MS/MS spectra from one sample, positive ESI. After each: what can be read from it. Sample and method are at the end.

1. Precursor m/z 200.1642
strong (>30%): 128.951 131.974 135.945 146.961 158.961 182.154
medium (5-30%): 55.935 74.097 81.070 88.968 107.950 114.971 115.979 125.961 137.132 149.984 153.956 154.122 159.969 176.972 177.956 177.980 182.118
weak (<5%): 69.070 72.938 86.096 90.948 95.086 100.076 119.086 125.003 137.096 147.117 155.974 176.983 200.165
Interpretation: Tentative composition C11H22NO2+. The call may need more than this one scan. Much of the strong signal is not assigned to this ion. It comes off at 2.7 min.

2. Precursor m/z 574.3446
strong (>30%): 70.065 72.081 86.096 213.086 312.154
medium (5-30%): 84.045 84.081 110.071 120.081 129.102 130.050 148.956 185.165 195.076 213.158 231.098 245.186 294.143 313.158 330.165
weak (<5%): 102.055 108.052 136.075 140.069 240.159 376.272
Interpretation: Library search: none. Formula: undetermined. Fragments with one fitting formula: 129.102 C6H13N2O+, 86.096 C5H12N+, 84.045 C4H6NO+, 72.081 C4H10N+, 70.065 C4H8N+. Possible markers: 86.096 (leucine or isoleucine immonium), 84.045 (glutamate or glutamine fragment), 70.065 (proline immonium). It comes off at 3.1 min.

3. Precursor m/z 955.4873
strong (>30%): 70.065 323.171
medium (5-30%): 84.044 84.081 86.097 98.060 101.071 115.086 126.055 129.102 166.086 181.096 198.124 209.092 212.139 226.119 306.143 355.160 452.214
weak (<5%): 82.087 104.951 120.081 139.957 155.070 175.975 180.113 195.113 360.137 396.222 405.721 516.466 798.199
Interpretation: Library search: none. Formula: undetermined. Fragments with one fitting formula: 129.102 C6H13N2O+, 115.086 C5H11N2O+, 101.071 C4H9N2O+, 84.044 C4H6NO+, 70.065 C4H8N+. Possible markers: 84.044 (glutamate or glutamine fragment), 70.065 (proline immonium). It comes off at 3.1 min.

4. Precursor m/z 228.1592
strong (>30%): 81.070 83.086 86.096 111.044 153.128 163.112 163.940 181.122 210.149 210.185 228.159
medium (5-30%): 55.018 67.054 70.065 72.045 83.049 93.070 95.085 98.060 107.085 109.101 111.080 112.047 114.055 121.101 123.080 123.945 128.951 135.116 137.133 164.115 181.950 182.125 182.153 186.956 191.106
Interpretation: Composition C12H22NO3+; not identified further. Estimated probability 1.00. It comes off at 3.5 min.

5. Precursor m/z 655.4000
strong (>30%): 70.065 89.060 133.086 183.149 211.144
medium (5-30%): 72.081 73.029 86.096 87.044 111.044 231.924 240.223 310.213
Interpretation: Tentative composition C31H55N6O9+. A better scan would help confirm this. Estimated probability 0.83. It comes off at 3.6 min.

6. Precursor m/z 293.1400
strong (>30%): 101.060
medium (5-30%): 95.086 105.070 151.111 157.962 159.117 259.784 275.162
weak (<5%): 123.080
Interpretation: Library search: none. Candidate ion formulas, none certain: C13H25O5S+, score 0.24. Fragments with one fitting formula: 159.117 C12H15+, 105.070 C8H9+, 101.060 C5H9O2+, 95.086 C7H11+. It comes off at 3.7 min.

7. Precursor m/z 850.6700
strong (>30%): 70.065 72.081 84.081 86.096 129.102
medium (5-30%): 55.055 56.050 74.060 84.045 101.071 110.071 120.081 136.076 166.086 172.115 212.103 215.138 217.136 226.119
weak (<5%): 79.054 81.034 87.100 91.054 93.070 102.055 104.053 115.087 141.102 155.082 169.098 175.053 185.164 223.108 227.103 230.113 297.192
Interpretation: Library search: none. Formula: undetermined. Fragments with one fitting formula: 129.102 C6H13N2O+, 86.096 C5H12N+, 84.081 C5H10N+, 72.081 C4H10N+, 70.065 C4H8N+. Possible markers: 86.096 (leucine or isoleucine immonium), 84.081 (lysine or pipecolate immonium), 70.065 (proline immonium). It comes off at 3.9 min.

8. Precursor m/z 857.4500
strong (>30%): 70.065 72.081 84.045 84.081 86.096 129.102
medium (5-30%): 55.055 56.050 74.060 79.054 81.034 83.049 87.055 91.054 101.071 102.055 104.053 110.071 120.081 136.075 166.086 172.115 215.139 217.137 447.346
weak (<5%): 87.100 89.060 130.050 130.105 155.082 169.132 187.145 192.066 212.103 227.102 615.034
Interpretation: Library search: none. Formula: undetermined. Fragments with one fitting formula: 129.102 C6H13N2O+, 86.096 C5H12N+, 84.081 C5H10N+, 72.081 C4H10N+, 70.065 C4H8N+. Possible markers: 86.096 (leucine or isoleucine immonium), 84.081 (lysine or pipecolate immonium), 70.065 (proline immonium). It comes off at 4.0 min.

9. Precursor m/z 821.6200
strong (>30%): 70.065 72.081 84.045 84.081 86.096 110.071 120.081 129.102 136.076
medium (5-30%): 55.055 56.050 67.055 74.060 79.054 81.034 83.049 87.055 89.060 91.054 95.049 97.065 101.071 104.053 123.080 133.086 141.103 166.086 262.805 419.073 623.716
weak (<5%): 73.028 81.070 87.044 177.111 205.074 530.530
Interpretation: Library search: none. Formula: undetermined. Fragments with one fitting formula: 136.076 C8H10NO+, 129.102 C6H13N2O+, 120.081 C8H10N+, 84.081 C5H10N+, 70.065 C4H8N+. Possible markers: 136.076 (tyrosine immonium), 120.081 (phenylalanine immonium), 84.081 (lysine or pipecolate immonium). It comes off at 4.0 min.

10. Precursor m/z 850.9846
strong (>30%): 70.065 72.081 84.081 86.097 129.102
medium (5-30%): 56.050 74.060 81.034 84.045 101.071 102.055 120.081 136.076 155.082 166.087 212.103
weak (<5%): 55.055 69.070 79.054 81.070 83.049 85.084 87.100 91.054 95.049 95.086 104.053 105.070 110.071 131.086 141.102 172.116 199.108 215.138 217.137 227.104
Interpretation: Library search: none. Formula: undetermined. Fragments with one fitting formula: 129.102 C6H13N2O+, 86.097 C5H12N+, 84.081 C5H10N+, 72.081 C4H10N+, 70.065 C4H8N+. Possible markers: 86.097 (leucine or isoleucine immonium), 84.081 (lysine or pipecolate immonium), 70.065 (proline immonium). It comes off at 4.0 min.

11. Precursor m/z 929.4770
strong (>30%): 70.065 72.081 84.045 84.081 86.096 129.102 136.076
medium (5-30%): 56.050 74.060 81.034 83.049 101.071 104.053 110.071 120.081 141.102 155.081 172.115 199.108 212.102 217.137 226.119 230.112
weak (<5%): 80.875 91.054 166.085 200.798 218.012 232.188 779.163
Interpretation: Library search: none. Formula: undetermined. Fragments with one fitting formula: 129.102 C6H13N2O+, 86.096 C5H12N+, 84.081 C5H10N+, 72.081 C4H10N+, 70.065 C4H8N+. Possible markers: 86.096 (leucine or isoleucine immonium), 84.081 (lysine or pipecolate immonium), 70.065 (proline immonium). It comes off at 4.1 min.

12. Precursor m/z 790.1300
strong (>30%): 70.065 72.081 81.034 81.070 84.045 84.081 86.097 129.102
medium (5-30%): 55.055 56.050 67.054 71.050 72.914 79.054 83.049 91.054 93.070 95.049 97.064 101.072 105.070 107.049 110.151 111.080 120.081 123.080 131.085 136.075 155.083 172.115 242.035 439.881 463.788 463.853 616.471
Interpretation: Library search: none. Formula: undetermined. Fragments with one fitting formula: 86.097 C5H12N+, 84.081 C5H10N+, 81.034 C5H5O+, 72.081 C4H10N+, 70.065 C4H8N+. Possible markers: 86.097 (leucine or isoleucine immonium), 84.081 (lysine or pipecolate immonium), 70.065 (proline immonium). It comes off at 4.1 min.

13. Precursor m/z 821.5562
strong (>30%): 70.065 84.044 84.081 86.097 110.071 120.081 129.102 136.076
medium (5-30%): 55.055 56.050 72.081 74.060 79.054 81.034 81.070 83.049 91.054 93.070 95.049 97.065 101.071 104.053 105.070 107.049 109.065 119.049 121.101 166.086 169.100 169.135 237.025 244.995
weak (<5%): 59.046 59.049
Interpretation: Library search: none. Formula: undetermined. Fragments with one fitting formula: 136.076 C8H10NO+, 129.102 C6H13N2O+, 120.081 C8H10N+, 84.081 C5H10N+, 70.065 C4H8N+. Possible markers: 136.076 (tyrosine immonium), 120.081 (phenylalanine immonium), 84.081 (lysine or pipecolate immonium). It comes off at 4.1 min.

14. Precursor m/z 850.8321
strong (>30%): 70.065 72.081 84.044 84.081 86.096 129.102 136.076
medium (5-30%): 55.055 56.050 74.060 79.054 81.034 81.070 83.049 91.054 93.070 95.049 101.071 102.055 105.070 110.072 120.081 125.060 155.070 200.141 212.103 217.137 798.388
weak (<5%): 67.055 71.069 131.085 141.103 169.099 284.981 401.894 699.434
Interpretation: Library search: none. Formula: undetermined. Fragments with one fitting formula: 129.102 C6H13N2O+, 86.096 C5H12N+, 84.081 C5H10N+, 72.081 C4H10N+, 70.065 C4H8N+. Possible markers: 86.096 (leucine or isoleucine immonium), 84.081 (lysine or pipecolate immonium), 70.065 (proline immonium). It comes off at 4.2 min.

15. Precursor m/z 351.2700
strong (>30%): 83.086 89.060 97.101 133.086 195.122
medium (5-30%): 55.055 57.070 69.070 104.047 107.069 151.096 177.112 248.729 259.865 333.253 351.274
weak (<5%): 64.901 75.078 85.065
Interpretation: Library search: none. Formula: undetermined. Fragments with one fitting formula: 133.086 C6H13O3+, 97.101 C7H13+, 89.060 C4H9O2+, 83.086 C6H11+, 57.070 C4H9+. Possible markers: 133.086 (polyethylene glycol unit), 89.060 (polyethylene glycol unit). It comes off at 4.3 min.

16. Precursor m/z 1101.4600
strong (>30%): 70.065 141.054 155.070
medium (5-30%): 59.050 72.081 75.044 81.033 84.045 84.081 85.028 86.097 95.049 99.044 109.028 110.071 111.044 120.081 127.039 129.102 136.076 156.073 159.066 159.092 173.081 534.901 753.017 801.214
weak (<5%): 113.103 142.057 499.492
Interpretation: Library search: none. Formula: undetermined. Fragments with one fitting formula: 155.070 C8H11O3+, 141.054 C7H9O3+, 99.044 C5H7O2+, 86.097 C5H12N+, 70.065 C4H8N+. Possible markers: 86.097 (leucine or isoleucine immonium), 70.065 (proline immonium). It comes off at 4.7 min.

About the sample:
Species: Homo sapiens
Acquired on: Q Exactive
Preparation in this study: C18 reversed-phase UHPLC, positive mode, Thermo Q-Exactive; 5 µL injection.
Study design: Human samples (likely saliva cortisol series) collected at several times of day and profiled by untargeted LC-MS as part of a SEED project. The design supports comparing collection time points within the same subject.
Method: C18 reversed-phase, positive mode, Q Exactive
Time: waking
Title: SEED - - part 1 Jan 2018
Accession: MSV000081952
